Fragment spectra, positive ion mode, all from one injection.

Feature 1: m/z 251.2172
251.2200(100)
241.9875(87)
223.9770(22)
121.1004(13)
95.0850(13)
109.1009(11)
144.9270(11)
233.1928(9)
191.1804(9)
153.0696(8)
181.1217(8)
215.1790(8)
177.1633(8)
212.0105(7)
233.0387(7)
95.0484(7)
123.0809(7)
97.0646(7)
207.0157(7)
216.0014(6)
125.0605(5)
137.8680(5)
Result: Not annotated. Retention time: 18.0 min.

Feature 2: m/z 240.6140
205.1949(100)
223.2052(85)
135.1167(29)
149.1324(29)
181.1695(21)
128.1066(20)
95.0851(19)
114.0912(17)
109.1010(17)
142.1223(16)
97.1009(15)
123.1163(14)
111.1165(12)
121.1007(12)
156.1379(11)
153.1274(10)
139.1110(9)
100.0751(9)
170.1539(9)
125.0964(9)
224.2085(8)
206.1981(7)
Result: Not annotated. Retention time: 20.7 min.

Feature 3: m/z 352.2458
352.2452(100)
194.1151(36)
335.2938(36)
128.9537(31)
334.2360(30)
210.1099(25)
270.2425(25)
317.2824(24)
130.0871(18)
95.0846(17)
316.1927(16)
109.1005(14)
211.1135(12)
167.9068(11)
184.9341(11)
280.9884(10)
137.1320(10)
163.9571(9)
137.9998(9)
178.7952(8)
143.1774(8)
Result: Best ion formula, uncertain: C18H35NNaO4+. This scan alone may not settle the call. Retention time: 18.2 min.

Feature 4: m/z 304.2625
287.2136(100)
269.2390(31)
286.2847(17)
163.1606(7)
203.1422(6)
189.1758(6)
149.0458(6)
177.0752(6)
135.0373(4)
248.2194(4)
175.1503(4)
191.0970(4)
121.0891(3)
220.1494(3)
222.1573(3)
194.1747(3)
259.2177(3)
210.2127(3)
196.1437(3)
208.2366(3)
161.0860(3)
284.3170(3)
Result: Best ion formula, uncertain: C20H34NO+. This scan alone may not settle the call. Much of the strong signal is not assigned to this ion. Retention time: 20.5 min.

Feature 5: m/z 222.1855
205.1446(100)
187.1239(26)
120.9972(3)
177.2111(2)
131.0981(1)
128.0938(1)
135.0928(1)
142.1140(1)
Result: The ion is C14H24NO+. This scan alone may not settle the call. Retention time: 18.9 min.

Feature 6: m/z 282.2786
282.2791(100) C18H36NO+ precursor
252.2685(14) C17H34N+ (CH2O lost)
264.2685(12) C18H34N+ (H2O lost)
247.2422(5) C18H31+ (H2O + NH3 lost)
97.1009(5) C7H13+ (C11H23NO lost)
95.0852(4) C7H11+ (C11H25NO lost)
135.1169(4) C10H15+ (C8H21NO lost)
265.2526(4) C18H33O+ (NH3 lost)
121.1010(4) C9H13+ (C9H23NO lost)
111.1167(3) C8H15+ (C10H21NO lost)
109.1010(3) C8H13+ (C10H23NO lost)
149.1324(3) C11H17+ (C7H19NO lost)
114.0912(2) C6H12NO+ (C12H24 lost)
107.0854(2) C8H11+ (C10H25NO lost)
93.0696(2) C7H9+ (C11H27NO lost)
100.0755(2) C5H10NO+ (C13H26 lost)
128.1069(2) C7H14NO+ (C11H22 lost)
163.1480(2)
97.0645(2) C6H9O+ (C12H27N lost)
123.1167(1) C9H15+ (C9H21NO lost)
111.0803(1) C7H11O+ (C11H25N lost)
125.0961(1) C8H13O+ (C10H23N lost)
Result: Probably SPB 18:1;O2, C18H37NO2, as [M+H-H2O]+. (p = 0.76). Retention time: 19.3 min.

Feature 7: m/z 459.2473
459.2476(100) C21H41NaO7P+ precursor
146.9816(25) C2H5NaO4P+
313.2734(22) C19H37O3+ (C2H4NaO4P lost)
415.2215(3) C19H37NaO6P+ (C2H4O lost)
403.2036(2)
335.2578(1)
176.9924(1)
354.1787(1)
254.7291(1)
Result: Tentatively C=COP(=O)(O)OCC(O)COC(=O)CCCCCCCCCCCCCCC or a related isomer (C21H41O7P, [M+Na]+). Class: Glycerophospholipids. (p = 0.51). Retention time: 19.1 min.
Possible structures for C21H41O7P [M+Na]+ (probability): C=COP(=O)(O)OCC(O)COC(=O)CCCCCCCCCCCCCCC 25%; CCCCCCCCCCCCCCCC(=O)OCC(O)COP1(=O)OCCO1 (in silico) 10%; none of these 65%

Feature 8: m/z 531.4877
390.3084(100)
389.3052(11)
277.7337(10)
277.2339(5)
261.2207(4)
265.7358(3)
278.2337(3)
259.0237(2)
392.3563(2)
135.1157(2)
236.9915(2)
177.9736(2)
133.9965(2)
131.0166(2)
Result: Best ion formula, uncertain: C34H63N2O2+. This scan alone may not settle the call. Much of the strong signal is not assigned to this ion. Retention time: 19.8 min.

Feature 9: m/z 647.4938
220.1307(100) C11H19NNaO2+
280.1515(72) C13H23NNaO4+
647.4954(58) C36H68N2NaO6+ precursor
250.1413(30) C12H21NNaO3+
350.2299(25) C18H33NNaO4+
194.1152(22) C9H17NNaO2+
206.1148(17) C10H17NNaO2+
318.2403(17) C18H33NNaO2+
233.1385(14) C11H21O5+
320.2559(12) C18H35NNaO2+
234.1448(7)
393.2731(4)
248.1616(4)
334.2337(4)
206.9773(3)
151.0977(3)
102.9009(3)
352.2396(3)
94.0252(3)
276.1610(2)
124.0054(2)
321.2801(2)
Result: Ion C36H68N2NaO6+, likely [M+Na]+ of C36H68N2O6; structure open. (p = 0.75). Retention time: 19.2 min.

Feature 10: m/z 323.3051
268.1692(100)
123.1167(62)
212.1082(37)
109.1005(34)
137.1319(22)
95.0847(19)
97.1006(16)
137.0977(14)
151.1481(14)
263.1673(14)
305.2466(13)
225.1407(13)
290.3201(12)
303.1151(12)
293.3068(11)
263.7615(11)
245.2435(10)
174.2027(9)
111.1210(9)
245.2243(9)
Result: Best ion formula, uncertain: C20H39N2O+. This scan alone may not settle the call. Retention time: 18.4 min.

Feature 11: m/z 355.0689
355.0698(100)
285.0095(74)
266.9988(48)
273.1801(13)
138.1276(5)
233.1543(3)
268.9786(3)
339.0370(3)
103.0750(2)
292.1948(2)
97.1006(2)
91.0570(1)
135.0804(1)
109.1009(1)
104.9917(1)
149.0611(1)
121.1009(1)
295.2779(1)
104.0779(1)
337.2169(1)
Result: Likely siloxane background ion. (p = 0.95). Retention time: 20.6 min.

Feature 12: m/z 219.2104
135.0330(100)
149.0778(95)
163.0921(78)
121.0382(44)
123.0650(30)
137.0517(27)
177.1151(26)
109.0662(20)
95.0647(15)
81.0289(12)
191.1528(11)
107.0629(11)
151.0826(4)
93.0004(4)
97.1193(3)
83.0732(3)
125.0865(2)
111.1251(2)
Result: The ion is C16H27+. This scan alone may not settle the call. Much of the strong signal is not assigned to this ion. Retention time: 19.7 min.

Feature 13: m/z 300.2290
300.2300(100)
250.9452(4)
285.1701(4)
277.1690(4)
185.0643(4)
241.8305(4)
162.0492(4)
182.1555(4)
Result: The ion is C18H31NNaO+. This ion alone may not settle the call. Retention time: 20.5 min.

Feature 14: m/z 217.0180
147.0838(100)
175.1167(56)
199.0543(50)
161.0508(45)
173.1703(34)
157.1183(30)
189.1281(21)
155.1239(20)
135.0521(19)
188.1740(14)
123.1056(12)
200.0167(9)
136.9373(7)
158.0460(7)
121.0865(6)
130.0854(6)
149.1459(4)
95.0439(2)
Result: Not annotated. Retention time: 18.8 min.

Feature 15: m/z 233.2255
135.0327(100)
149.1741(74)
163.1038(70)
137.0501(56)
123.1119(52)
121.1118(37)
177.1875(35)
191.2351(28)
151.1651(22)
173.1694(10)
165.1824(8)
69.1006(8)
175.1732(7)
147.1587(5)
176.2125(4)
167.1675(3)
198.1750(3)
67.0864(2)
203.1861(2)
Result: The ion is C17H29+. This scan alone may not settle the call. Much of the strong signal is not assigned to this ion. Retention time: 19.2 min.

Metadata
Organism or sample type: Homo sapiens
Instrument: LTQ Orbitrap Velos
Run details: treatment: MERS-CoV delta16 mutant infection; material: Calu-3 2B4 cells; method: lipidomics, positive mode; time: 18 hours
Project: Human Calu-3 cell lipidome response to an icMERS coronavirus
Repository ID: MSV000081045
